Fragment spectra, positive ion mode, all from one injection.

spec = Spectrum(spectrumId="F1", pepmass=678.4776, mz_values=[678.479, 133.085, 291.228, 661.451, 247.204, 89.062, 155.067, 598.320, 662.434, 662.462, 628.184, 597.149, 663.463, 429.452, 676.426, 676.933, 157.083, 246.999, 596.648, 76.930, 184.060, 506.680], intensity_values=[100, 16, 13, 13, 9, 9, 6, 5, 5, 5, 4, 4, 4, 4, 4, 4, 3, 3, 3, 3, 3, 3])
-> Tentative composition C35H68NO11+. Eluted at 9.2 min.

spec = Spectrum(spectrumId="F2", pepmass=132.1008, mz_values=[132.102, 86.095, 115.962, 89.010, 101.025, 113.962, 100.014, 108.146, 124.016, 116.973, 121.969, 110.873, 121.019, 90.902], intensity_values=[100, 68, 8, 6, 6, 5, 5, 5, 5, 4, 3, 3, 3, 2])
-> Composition C6H14NO2+; not identified further. This scan alone may not settle the call. Eluted at 8.7 min.

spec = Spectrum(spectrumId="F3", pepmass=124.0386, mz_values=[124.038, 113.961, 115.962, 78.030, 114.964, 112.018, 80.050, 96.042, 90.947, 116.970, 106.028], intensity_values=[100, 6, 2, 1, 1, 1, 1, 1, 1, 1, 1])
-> Composition C6H6NO2+; not identified further. This scan alone may not settle the call. Eluted at 8.8 min.

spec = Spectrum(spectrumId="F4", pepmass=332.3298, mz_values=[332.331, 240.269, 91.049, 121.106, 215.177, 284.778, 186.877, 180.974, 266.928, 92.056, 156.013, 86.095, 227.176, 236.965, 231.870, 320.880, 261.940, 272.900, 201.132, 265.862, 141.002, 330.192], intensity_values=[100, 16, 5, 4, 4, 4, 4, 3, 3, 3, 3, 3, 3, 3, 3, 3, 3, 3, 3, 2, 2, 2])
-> Tentatively Benzyl-dimethyl-tetradecylammonium, CCCCCCCCCCCCCC[N+](C)(C)Cc1ccccc1 or a related isomer (C23H42N, [M]+). Eluted at 9.1 min.

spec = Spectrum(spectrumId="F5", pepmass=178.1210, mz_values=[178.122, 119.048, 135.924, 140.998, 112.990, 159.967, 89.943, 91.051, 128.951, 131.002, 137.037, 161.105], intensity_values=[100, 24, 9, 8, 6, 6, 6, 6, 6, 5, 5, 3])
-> Composition C11H16NO+; not identified further. This scan alone may not settle the call. Eluted at 8.6 min.

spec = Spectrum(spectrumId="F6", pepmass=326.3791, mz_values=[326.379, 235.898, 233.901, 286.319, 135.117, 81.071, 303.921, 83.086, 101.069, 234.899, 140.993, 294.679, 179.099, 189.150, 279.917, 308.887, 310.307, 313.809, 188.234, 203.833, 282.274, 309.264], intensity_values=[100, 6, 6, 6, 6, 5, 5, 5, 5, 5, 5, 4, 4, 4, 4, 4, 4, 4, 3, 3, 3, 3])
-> Tentative composition C22H48N+. This scan alone may not settle the call. Eluted at 9.5 min.

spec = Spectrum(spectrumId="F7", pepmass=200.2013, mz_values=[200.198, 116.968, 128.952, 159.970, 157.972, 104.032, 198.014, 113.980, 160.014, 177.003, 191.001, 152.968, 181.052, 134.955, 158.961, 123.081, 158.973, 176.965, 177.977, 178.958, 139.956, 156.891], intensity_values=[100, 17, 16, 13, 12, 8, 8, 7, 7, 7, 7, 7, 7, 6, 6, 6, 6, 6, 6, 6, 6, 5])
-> Tentative composition C12H26NO+. This scan alone may not settle the call. Eluted at 9.4 min.

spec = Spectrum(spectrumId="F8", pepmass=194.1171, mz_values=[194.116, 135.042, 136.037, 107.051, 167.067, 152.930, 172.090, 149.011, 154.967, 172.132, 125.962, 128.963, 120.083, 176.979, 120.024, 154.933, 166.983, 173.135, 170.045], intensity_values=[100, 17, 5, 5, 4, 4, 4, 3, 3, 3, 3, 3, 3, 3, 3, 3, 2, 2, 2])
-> Tentative composition C11H16NO2+. Eluted at 9.1 min.

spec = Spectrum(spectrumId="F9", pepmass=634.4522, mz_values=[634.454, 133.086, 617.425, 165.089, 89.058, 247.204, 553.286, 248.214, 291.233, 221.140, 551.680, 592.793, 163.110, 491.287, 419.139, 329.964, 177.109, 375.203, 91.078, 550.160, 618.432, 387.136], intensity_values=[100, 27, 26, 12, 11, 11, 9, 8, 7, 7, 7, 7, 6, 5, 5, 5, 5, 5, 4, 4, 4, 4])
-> Composition C33H64NO10+; not identified further. Eluted at 9.2 min.

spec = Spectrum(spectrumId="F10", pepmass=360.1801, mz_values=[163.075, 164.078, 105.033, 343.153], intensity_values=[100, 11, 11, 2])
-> Tentatively Di(propylene glycol) dibenzoate, CC(COCC(C)OC(=O)c1ccccc1)OC(=O)c1ccccc1 (C20H22O5, [M+NH4]+). (p = 0.63). Eluted at 8.7 min.
Ranked candidates for C20H22O5 [M+NH4]+: Di(propylene glycol) dibenzoate, CC(COCC(C)OC(=O)c1ccccc1)OC(=O)c1ccccc1 (0.63); 2-(2-benzoyloxypropoxy)propyl benzoate, CC(COC(=O)c1ccccc1)OCC(C)OC(=O)c1ccccc1 (0.14); 2-(1-benzoyloxypropan-2-yloxy)propyl benzoate, CC(COC(=O)c1ccccc1)OC(C)COC(=O)c1ccccc1 (0.06); 3-(3-benzoyloxypropoxy)propyl benzoate, O=C(OCCCOCCCOC(=O)c1ccccc1)c1ccccc1 (0.04); other (0.13)
Fragment ions: 105.033: C7H5O+; 163.075: C10H11O2+

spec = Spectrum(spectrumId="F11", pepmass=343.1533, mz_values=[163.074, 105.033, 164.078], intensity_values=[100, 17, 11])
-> Tentatively Di(propylene glycol) dibenzoate, CC(COCC(C)OC(=O)c1ccccc1)OC(=O)c1ccccc1 (C20H22O5, [M+H]+). (p = 0.61). Eluted at 8.7 min.
Ranked candidates for C20H22O5 [M+H]+: Di(propylene glycol) dibenzoate, CC(COCC(C)OC(=O)c1ccccc1)OC(=O)c1ccccc1 (0.61); 2-(2-benzoyloxypropoxy)propyl benzoate, CC(COC(=O)c1ccccc1)OCC(C)OC(=O)c1ccccc1 (0.11); 3-(3-benzoyloxypropoxy)propyl benzoate, O=C(OCCCOCCCOC(=O)c1ccccc1)c1ccccc1 (0.10); 2-(1-benzoyloxypropan-2-yloxy)propyl benzoate, CC(COC(=O)c1ccccc1)OC(C)COC(=O)c1ccccc1 (0.09); other (0.09)
Fragment ions: 105.033: C7H5O+; 163.074: C10H11O2+

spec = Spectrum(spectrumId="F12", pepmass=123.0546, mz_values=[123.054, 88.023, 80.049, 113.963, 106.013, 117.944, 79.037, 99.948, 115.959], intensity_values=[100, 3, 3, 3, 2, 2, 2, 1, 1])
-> Likely formula C6H6N2O ([M+H]+, ion C6H7N2O+). Eluted at 8.8 min.

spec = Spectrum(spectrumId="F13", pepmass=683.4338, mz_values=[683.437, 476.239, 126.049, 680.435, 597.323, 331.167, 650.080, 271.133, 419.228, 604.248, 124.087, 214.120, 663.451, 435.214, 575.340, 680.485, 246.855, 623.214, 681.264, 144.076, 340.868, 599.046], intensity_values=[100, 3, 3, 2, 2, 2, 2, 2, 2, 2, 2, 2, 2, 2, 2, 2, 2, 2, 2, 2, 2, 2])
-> Tentative composition C35H64NaO11+. Another ion of the same compound would help confirm this. Eluted at 9.2 min.

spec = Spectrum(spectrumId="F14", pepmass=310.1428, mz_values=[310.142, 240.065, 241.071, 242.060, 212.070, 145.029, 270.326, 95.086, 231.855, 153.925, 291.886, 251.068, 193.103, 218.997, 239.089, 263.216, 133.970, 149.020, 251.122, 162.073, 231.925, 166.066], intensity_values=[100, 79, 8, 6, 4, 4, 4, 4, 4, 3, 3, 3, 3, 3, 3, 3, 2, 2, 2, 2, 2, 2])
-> Likely formula C19H19NO3 ([M+H]+, ion C19H20NO3+). (p = 0.82). Eluted at 9.5 min.
Fragment ions: 95.086: C7H11+; 145.029: C9H5O2+; 212.070: C13H10NO2+ (loss of C6H10O); 240.065: C14H10NO3+ (loss of C5H10); 241.071: C14H11NO3+•; 310.142: C19H20NO3+ (precursor)

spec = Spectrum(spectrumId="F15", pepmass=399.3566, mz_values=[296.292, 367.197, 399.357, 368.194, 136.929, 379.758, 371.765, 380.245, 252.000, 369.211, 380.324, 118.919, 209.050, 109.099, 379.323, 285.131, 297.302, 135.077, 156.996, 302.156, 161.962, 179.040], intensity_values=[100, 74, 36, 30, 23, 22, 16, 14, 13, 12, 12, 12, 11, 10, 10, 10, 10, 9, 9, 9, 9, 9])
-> Tentative composition C23H47N2O3+. Much of the strong signal is not assigned to this ion. Eluted at 8.4 min.

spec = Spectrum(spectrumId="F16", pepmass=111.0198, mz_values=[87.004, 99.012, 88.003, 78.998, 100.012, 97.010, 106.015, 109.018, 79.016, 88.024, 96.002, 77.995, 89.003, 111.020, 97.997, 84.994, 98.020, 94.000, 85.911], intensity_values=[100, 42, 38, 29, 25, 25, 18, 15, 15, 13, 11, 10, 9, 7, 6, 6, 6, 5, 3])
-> Tentative composition C2H8O3P+. This scan alone may not settle the call. Much of the strong signal is not assigned to this ion. Eluted at 8.6 min.

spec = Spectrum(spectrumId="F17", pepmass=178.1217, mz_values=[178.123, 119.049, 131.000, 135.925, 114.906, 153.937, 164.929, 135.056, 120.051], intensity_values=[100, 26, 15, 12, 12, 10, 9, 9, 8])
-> Tentative composition C11H16NO+. Eluted at 9.3 min.

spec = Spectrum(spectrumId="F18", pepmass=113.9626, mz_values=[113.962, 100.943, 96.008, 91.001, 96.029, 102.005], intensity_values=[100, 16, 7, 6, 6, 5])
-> Probably not a sample metabolite as such: iron adduct ion, FeC2H4NO+. This scan alone may not settle the call. (p = 0.87). Eluted at 8.6 min.

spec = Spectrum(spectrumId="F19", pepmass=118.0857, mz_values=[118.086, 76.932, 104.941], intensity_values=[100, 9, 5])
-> Tentative composition C5H12NO2+. This scan alone may not settle the call. Eluted at 8.9 min.

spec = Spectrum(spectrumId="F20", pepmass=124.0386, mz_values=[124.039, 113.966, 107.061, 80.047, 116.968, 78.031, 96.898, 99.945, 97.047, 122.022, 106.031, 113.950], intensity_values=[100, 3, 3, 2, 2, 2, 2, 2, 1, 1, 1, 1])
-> Tentative composition C6H6NO2+. Eluted at 9.4 min.

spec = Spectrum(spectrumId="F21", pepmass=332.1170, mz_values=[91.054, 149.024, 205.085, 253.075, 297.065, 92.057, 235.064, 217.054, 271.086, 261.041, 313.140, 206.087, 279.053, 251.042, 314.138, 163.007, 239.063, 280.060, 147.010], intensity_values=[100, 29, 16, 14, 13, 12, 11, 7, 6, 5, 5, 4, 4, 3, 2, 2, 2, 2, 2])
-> Unassigned. Eluted at 8.9 min.

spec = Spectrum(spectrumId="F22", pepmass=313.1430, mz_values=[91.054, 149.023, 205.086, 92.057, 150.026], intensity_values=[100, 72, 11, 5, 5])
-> Likely Benzyl butyl phthalate, CCCCOC(=O)c1ccccc1C(=O)OCc1ccccc1 or a close isomer (C19H20O4, [M+H]+). (p = 0.90). Eluted at 8.9 min.
Ranked candidates for C19H20O4 [M+H]+: Benzyl butyl phthalate, CCCCOC(=O)c1ccccc1C(=O)OCc1ccccc1 (0.90); other (0.10)
Fragment ions: 91.054: C7H7+; 149.023: C8H5O3+; 205.086: C12H13O3+

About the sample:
Organism or sample type: Mus musculus
MS platform: maXis
This injection: health: autism spectrum disorder model
Dataset: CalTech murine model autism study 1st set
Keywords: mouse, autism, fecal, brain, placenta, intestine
